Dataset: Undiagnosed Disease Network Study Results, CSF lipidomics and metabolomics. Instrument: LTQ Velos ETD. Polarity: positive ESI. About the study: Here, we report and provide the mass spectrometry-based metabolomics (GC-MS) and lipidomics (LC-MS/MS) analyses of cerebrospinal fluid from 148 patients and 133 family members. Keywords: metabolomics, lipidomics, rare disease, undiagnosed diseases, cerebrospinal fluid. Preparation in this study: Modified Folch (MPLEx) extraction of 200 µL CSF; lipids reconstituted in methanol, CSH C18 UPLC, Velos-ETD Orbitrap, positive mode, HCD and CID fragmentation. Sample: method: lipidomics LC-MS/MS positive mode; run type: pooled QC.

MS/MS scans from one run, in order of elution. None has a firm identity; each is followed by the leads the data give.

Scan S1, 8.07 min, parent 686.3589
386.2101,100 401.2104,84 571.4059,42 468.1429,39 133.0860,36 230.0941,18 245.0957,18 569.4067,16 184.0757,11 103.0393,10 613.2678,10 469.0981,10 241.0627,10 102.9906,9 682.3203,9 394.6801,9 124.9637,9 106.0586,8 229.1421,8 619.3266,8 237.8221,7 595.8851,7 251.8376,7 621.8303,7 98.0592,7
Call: Small ions: 133.0860 C6H13O3+, 103.0393 C4H7O3+. Often a marker: 133.0860 (polyethylene glycol unit); isomers are possible.

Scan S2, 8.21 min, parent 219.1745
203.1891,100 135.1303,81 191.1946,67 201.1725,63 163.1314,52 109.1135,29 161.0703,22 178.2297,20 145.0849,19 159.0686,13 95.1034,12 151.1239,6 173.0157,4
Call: Tentative composition C15H23O+. A better scan would help confirm this. Much of the strong signal is not assigned to this ion.

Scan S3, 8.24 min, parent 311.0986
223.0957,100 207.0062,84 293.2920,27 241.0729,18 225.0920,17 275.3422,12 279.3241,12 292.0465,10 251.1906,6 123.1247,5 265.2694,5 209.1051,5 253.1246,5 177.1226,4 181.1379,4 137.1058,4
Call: Reads as siloxane background ion. A better scan would help confirm this. Estimated probability 0.93.

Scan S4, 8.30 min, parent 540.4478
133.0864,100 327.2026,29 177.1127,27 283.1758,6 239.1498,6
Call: [M+NH4]+ of C28H58O8; a weak lead is CCCCCCCCCCCCCCOCCOCCOCCOCCOCCOCCOCCO or something close to it. Likely class: Organooxygen compounds. Estimated probability 0.51.
Peak assignments: 327.2026 C14H31O8+; 283.1758 C12H27O7+; 239.1498 C10H23O6+
Candidates for C28H58O8 [M+NH4]+, with the chance of each: CCCCCCCCCCCCCCOCCOCCOCCOCCOCCOCCOCCO, p=51%; CCCCCCCCCCCCC(C)OCCOCCOCCOCCOCCOCCOCCO (in silico), p=3%; something else, p=46%

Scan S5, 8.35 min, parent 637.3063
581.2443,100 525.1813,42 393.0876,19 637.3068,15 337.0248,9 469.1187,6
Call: Neutral losses: C4H8 to 581.2443. Formula candidates: C29H49O15+, score 0.75. The first would be C29H48O15 as [M+H]+. If C29H49O15+: main product ions: 581.2443 C25H41O15+, 525.1813 C21H33O15+, 469.1187 C17H25O15+, 393.0876 C11H21O15+, 337.0248 C7H13O15+.

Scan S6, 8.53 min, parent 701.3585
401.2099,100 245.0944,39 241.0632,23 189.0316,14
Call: Tentative composition C35H59O10P2+. Estimated probability 0.75.
Peak assignments: 401.2099 C20H34O6P+; 245.0944 C11H18O4P+; 241.0632 C11H14O4P+; 189.0316 C7H10O4P+

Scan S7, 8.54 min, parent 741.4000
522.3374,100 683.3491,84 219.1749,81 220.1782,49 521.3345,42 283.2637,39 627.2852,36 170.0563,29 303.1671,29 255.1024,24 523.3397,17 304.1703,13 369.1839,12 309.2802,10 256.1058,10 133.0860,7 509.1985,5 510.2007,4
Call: Small ions: 170.0563 C6H8N3O3+, 133.0860 C6H13O3+.

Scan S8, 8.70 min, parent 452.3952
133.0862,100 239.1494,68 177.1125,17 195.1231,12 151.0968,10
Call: [M+NH4]+ of C24H50O6; a weak lead is CCCCCCCCCCCCCCOCCOCCOCCOCCOCCO or something close to it. Likely class: Organooxygen compounds. Estimated probability 0.56.
Peak assignments: 239.1494 C10H23O6+; 195.1231 C8H19O5+; 151.0968 C6H15O4+
Candidates for C24H50O6 [M+NH4]+, with the chance of each: CCCCCCCCCCCCCCOCCOCCOCCOCCOCCO, p=56%; something else, p=44%

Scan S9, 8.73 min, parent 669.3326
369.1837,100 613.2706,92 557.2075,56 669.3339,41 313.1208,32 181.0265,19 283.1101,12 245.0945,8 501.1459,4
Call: Neutral losses: C4H8 to 613.2706. Formula candidates: C34H55O9P2+, score 0.18.

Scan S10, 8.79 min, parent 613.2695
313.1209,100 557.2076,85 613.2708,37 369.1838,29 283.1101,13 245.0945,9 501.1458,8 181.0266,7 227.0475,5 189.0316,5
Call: Neutral losses: C4H8 to 557.2076. Formula candidates: C30H47O9P2+, score 0.38.

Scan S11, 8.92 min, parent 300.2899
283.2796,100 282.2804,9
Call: Ion formula C18H38NO2+; adduct and structure open. Much of the strong signal is not assigned to this ion.

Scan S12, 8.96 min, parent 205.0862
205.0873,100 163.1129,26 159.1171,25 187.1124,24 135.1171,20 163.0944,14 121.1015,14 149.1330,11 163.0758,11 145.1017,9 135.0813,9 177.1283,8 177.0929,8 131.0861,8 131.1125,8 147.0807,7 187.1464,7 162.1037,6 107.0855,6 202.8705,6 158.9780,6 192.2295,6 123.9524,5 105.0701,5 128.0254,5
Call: Tentative composition C12H13O3+. A better scan would help confirm this.

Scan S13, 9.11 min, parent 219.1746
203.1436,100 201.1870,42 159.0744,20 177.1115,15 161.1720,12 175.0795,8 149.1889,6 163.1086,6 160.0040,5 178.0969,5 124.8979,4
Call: Ion C15H23O+, likely [M+H]+ of C15H22O; structure open. Estimated probability 0.72.
Peak assignments: 203.1436 C14H19O+ loss of CH4

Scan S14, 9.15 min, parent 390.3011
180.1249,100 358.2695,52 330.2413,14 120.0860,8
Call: Tentative composition C24H40NO3+. A better scan would help confirm this. Much of the strong signal is not assigned to this ion.

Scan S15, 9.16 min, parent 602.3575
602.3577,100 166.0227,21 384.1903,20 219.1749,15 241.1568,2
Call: [M+Na]+ of C34H49N3O5, probably Cn1c(=O)n(Cc2cc(C(C)(C)C)c(O)c(C(C)(C)C)c2)c(=O)n(Cc2cc(C(C)(C)C)c(O)c(C(C)(C)C)c2)c1=O. Likely class: Benzene and substituted derivatives. Estimated probability 0.77.
Peak assignments: 602.3577 C34H49N3NaO5+ precursor; 384.1903 C19H27N3NaO4+; 241.1568 C15H22NaO+; 219.1749 C15H23O+; 166.0227 C4H5N3NaO3+
Candidates for C34H49N3O5 [M+Na]+, with the chance of each: Cn1c(=O)n(Cc2cc(C(C)(C)C)c(O)c(C(C)(C)C)c2)c(=O)n(Cc2cc(C(C)(C)C)c(O)c(C(C)(C)C)c2)c1=O, p=77%; something else, p=23%
